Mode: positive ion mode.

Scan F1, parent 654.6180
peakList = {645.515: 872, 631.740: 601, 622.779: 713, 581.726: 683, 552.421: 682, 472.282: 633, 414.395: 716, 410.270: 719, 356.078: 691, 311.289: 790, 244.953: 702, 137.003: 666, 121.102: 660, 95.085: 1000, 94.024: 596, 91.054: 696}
Ion formula probably C44H80NO2+. Retention 4389 s.

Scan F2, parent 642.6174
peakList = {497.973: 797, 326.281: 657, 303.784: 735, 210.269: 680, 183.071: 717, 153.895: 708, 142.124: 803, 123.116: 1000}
Tentatively Cholesteryl palmitate, CCCCCCCCCCCCCCCC(=O)OC1CCC2(C)C(=CCC3C2CCC2(C)C(C(C)CCCC(C)C)CCC32)C1 or a related isomer (C43H76O2, [M+NH4]+). Retention 4413 s.

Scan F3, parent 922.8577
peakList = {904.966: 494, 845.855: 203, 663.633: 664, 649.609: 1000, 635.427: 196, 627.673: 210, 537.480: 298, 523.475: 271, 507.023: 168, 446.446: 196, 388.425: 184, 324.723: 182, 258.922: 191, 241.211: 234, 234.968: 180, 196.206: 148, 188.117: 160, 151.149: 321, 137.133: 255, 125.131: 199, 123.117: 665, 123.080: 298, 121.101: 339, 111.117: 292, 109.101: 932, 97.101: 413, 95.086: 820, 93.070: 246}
Fragments with one fitting formula: 151.149 C11H19+, 137.133 C10H17+, 123.117 C9H15+, 121.101 C9H13+, 111.117 C8H15+, 109.101 C8H13+, 97.101 C7H13+, 95.086 C7H11+. Retention 4446 s.

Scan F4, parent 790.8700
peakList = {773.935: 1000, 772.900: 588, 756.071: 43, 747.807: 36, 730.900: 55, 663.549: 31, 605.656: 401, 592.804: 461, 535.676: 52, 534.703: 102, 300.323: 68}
Ion formula probably C54H112NO+. This scan alone may not settle the call. Retention 4428 s.

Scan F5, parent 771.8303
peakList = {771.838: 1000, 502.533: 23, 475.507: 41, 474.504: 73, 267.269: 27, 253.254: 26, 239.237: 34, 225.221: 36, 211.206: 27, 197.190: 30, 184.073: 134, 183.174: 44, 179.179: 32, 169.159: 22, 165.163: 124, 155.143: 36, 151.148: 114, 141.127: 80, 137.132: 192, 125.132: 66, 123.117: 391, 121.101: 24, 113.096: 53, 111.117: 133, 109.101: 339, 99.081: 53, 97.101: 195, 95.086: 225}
Fragments with one fitting formula: 165.163 C12H21+, 151.148 C11H19+, 137.132 C10H17+, 123.117 C9H15+, 111.117 C8H15+, 109.101 C8H13+, 97.101 C7H13+, 95.086 C7H11+. Retention 4422 s.

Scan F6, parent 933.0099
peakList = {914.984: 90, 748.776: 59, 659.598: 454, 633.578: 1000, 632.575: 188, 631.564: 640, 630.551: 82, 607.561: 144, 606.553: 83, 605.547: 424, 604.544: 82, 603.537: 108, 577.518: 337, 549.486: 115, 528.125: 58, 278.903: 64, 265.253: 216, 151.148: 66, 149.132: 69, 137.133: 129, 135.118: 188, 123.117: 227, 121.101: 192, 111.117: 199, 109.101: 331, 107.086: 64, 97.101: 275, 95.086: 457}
Fragments with one fitting formula: 137.133 C10H17+, 135.118 C10H15+, 123.117 C9H15+, 121.101 C9H13+, 111.117 C8H15+, 109.101 C8H13+, 97.101 C7H13+, 95.086 C7H11+. Retention 4436 s.

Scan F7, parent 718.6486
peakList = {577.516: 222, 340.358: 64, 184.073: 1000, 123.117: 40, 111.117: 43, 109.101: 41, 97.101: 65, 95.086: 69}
Fragments with one fitting formula: 97.101 C7H13+, 95.086 C7H11+. Retention 4385 s.

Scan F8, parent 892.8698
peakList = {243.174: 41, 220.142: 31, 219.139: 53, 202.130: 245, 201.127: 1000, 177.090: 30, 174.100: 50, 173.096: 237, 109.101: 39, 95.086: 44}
Ion formula probably C57H114NO5+. Retention 4426 s.

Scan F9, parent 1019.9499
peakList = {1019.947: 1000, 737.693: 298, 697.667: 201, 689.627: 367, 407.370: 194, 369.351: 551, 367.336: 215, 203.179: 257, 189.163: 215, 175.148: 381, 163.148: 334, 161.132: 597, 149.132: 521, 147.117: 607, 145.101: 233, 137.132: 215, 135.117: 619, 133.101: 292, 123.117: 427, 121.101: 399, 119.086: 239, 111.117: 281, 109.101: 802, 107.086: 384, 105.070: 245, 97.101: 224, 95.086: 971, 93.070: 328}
Fragments with one fitting formula: 161.132 C12H17+, 149.132 C11H17+, 147.117 C11H15+, 135.117 C10H15+, 123.117 C9H15+, 121.101 C9H13+, 109.101 C8H13+, 95.086 C7H11+. Retention 4402 s.

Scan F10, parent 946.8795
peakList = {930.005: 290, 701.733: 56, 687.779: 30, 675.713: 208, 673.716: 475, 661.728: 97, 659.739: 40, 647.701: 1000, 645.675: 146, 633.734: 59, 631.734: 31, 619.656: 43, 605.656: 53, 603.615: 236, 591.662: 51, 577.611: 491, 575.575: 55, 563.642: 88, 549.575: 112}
The ion is C60H116NO6+. This scan alone may not settle the call. Retention 4389 s.

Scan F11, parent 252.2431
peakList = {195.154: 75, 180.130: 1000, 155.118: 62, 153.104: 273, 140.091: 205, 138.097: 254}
The ion is C15H30N3+. This scan alone may not settle the call. Much of the strong signal is not assigned to this ion. Retention 4387 s.

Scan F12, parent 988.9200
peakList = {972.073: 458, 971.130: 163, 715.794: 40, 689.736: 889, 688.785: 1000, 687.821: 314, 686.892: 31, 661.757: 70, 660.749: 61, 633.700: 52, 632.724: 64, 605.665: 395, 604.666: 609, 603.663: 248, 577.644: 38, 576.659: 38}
The ion is C63H120NO6+. Likely class: Glycerolipids. What was isolated is the M+2 isotope of that ion. Retention 4396 s.

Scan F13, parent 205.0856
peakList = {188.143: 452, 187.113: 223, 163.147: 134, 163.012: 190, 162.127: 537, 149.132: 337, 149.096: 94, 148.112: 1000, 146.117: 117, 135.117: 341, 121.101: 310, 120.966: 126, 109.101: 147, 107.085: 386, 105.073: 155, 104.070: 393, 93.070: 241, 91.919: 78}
Ion formula probably C12H13O3+. The call may need more than this one scan. Retention 4387 s.

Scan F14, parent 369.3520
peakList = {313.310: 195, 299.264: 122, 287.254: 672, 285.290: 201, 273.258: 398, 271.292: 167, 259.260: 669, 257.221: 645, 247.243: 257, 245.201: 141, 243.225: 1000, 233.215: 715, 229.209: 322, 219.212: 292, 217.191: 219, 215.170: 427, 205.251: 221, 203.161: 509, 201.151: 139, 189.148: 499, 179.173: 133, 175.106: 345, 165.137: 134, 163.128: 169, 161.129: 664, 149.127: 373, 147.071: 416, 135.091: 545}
The ion is C27H45+. This scan alone may not settle the call. Much of the strong signal is not assigned to this ion. Retention 4439 s.

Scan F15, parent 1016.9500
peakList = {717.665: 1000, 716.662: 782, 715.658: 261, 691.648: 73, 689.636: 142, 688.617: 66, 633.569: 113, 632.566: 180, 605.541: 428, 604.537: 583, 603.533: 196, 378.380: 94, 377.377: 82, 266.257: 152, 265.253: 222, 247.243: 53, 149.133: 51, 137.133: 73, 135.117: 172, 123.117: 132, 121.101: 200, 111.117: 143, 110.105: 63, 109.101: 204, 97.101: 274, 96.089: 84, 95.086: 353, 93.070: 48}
Ion formula probably C65H124NO6+. What was isolated is the M+2 isotope of that ion. Retention 4430 s.

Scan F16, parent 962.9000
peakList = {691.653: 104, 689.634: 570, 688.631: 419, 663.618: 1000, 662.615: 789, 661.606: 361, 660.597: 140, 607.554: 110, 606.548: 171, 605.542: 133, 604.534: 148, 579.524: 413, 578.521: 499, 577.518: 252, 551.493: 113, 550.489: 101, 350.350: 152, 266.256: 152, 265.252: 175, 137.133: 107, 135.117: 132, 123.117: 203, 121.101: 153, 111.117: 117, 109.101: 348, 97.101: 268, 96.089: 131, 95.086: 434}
Fragments with one fitting formula: 137.133 C10H17+, 135.117 C10H15+, 123.117 C9H15+, 121.101 C9H13+, 111.117 C8H15+, 109.101 C8H13+, 97.101 C7H13+, 95.086 C7H11+. Retention 4403 s.

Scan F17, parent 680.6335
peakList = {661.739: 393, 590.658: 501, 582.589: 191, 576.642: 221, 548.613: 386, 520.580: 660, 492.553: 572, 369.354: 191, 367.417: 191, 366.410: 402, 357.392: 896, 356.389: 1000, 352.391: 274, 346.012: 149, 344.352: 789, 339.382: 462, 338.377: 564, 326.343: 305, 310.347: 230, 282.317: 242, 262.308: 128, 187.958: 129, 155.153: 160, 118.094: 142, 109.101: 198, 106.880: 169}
Ion formula probably C46H82NO2+. This scan alone may not settle the call. Retention 4397 s.

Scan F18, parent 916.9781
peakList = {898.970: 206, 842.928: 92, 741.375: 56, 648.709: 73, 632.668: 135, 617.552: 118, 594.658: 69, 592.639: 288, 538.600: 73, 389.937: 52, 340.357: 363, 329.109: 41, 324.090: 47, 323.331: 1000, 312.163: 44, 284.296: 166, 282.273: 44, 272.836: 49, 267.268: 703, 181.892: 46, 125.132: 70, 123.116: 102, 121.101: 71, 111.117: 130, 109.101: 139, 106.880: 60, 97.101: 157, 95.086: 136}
Losses from the precursor: H2O to 898.970. Fragments with one fitting formula: 125.132 C9H17+, 123.116 C9H15+, 121.101 C9H13+, 111.117 C8H15+, 109.101 C8H13+, 97.101 C7H13+, 95.086 C7H11+. Retention 4435 s.

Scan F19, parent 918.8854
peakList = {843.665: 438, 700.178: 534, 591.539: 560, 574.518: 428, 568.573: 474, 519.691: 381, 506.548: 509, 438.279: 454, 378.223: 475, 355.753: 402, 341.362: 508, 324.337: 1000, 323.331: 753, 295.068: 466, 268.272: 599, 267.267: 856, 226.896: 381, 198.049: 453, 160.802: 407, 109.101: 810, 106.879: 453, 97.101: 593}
Ion formula probably C59H116NO5+. Retention 4426 s.

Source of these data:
Sample origin: Homo sapiens
MS platform: LTQ Orbitrap Velos
Preparation in this study: MPLEx chloroform/methanol extraction; lipid (organic) phase analysed by LC-MS/MS on LTQ Orbitrap Velos, positive mode, HSS T3 column.
This injection: method: lipidomics, positive mode, LTQ Orbitrap Velos, HSS T3 column; extract: MPLEx chloroform/methanol, organic phase; treatment: mock infection; material: primary human airway epithelial cells; time: 36 h
Study: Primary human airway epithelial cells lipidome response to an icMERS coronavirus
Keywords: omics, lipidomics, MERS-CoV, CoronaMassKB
